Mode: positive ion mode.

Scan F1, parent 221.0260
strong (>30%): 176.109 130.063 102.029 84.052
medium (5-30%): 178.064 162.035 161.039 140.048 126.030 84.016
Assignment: Unassigned. RT = 0.3 min

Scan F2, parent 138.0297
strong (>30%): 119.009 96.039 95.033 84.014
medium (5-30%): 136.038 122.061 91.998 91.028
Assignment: By mass alone: 91.028 C5H3N2+. RT = 0.5 min

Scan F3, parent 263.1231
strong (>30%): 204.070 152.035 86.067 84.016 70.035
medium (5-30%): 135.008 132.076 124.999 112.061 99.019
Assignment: By mass alone: 99.019 C3H3N2O2+. RT = 0.8 min

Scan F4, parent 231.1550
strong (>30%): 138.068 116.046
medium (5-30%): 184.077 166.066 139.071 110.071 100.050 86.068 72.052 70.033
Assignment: By mass alone: 110.071 C5H8N3+. RT = 0.9 min

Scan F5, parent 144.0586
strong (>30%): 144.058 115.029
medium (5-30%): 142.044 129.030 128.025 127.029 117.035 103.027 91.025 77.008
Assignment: No confident match or formula. RT = 1.6 min

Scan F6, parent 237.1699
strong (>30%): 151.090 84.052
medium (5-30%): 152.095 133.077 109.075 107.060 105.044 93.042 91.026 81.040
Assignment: By mass alone: 109.075 C6H9N2+, 107.060 C6H7N2+, 105.044 C6H5N2+. RT = 2.0 min

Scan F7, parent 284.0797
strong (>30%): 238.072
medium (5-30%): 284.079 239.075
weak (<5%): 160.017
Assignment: No annotation. RT = 2.2 min

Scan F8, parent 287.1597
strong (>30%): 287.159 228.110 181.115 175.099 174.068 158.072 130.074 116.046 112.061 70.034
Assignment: No annotation. RT = 2.5 min

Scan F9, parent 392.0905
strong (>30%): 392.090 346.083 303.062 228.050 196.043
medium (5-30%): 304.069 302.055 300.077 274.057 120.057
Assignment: Ranked ion formulas (unconfirmed): C15H17F3N3O4S+ (97% of fragment height); C17H15FN3O7+ (93% of fragment height). If right, neutral C15H16F3N3O4S, [M+H]+. Under C15H17F3N3O4S+: peaks explained: 346.083 C14H15F3N3O2S+, 304.069 C15H9F3N3O+, 300.077 C13H13F3N3S+, 120.057 C3H7FN3O+. Mass differences fit CH2O2 to 346.083. RT = 2.6 min

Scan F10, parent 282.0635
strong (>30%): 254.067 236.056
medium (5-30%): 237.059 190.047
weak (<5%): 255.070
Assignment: Mass differences fit CO to 254.067. RT = 2.6 min

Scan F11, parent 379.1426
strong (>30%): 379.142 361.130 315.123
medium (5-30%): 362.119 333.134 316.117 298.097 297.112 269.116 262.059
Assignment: Mass differences fit H2O to 361.130. RT = 2.6 min

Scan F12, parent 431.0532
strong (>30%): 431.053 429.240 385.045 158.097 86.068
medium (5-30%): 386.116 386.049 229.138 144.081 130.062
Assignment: Mass differences fit CH2O2 to 385.045. By mass alone: 158.097 C11H12N+, 144.081 C10H10N+. RT = 2.7 min

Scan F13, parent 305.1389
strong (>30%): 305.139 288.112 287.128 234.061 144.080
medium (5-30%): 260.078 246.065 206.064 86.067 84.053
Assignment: Best ion formula, uncertain: C17H21O5+. This scan alone may not settle the call. Much of the strong signal is not assigned to this ion. RT = 2.7 min

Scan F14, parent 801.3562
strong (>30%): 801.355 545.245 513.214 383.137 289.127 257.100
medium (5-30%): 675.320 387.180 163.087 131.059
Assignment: Not annotated. RT = 2.7 min

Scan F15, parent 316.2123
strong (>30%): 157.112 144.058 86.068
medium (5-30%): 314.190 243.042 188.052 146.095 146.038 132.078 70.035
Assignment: Best ion formula, uncertain: C16H30NO5+. This scan alone may not settle the call. Much of the strong signal is not assigned to this ion. RT = 2.7 min

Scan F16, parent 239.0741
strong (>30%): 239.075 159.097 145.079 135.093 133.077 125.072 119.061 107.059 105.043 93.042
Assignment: No confident match or formula. RT = 2.8 min

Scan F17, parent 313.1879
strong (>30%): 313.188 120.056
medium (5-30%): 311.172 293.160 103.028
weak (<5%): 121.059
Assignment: Ranked ion formulas (unconfirmed): C14H25N4O4+ (53% of fragment height). RT = 2.9 min

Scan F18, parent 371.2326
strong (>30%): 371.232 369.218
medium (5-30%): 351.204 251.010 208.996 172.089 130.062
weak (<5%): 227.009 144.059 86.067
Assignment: Ranked ion formulas (unconfirmed): C22H31N2O3+ (40% of fragment height). RT = 2.9 min

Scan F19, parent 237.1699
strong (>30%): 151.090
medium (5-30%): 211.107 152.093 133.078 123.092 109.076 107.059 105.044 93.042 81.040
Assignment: By mass alone: 123.092 C7H11N2+, 109.076 C6H9N2+, 105.044 C6H5N2+. RT = 3.0 min

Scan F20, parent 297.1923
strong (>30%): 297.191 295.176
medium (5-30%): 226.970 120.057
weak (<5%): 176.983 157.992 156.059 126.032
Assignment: Ranked ion formulas (unconfirmed): C14H25N4O3+ (43% of fragment height). RT = 3.0 min

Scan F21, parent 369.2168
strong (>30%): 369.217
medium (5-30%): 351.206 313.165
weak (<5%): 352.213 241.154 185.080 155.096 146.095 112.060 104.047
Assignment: Mass differences fit H2O to 351.206. RT = 3.0 min

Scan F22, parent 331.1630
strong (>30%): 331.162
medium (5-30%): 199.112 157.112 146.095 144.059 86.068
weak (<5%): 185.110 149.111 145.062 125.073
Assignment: Unknown. RT = 3.1 min

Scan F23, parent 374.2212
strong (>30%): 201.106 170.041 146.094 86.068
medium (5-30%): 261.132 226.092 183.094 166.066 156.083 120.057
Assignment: By mass alone: 166.066 C12H8N+. RT = 3.1 min

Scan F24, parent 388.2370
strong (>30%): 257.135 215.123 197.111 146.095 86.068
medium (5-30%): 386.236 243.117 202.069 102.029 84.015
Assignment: Unknown. RT = 3.1 min

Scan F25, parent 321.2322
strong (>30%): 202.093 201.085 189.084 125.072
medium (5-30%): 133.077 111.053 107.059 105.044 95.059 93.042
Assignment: By mass alone: 105.044 C6H5N2+. RT = 3.2 min

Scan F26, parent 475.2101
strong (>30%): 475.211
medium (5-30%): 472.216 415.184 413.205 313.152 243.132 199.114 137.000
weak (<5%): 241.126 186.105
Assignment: No annotation. RT = 3.4 min

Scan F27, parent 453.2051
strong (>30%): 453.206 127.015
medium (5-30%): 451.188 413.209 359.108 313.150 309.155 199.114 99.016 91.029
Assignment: By mass alone: 91.029 C5H3N2+. RT = 3.7 min

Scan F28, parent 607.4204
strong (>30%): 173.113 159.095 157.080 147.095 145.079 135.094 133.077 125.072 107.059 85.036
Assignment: By mass alone: 107.059 C6H7N2+. RT = 3.7 min

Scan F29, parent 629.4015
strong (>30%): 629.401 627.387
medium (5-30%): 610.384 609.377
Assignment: Ranked ion formulas (unconfirmed): C32H57N2O10+ (91% of fragment height). RT = 3.8 min

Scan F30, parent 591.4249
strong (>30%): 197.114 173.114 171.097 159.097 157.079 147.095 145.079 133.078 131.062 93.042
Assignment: No confident match or formula. RT = 3.9 min

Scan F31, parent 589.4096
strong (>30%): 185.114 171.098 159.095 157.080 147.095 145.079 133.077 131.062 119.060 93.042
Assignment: By mass alone: 119.060 C7H7N2+. RT = 3.9 min

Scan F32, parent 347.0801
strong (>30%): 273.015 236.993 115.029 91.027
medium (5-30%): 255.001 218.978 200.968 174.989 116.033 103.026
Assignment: No confident match or formula. RT = 4.0 min

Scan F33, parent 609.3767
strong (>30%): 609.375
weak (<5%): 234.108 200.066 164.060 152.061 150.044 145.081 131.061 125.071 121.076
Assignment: By mass alone: 125.071 C6H9N2O+, 121.076 C7H9N2+. RT = 4.1 min

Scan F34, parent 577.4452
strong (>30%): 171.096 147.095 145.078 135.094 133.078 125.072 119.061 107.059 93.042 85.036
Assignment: By mass alone: 107.059 C6H7N2+. RT = 4.2 min

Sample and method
Organism: Macrotyphula juncae
MS platform: impact HD
Study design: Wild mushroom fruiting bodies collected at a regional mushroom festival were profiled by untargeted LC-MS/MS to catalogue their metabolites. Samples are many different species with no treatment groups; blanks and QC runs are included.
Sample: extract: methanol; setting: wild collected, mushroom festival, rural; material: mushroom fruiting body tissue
Data set: Mount Pisgah Mushrooms 2019 Samples
Keywords: Mushrooms, Mount Pisgah
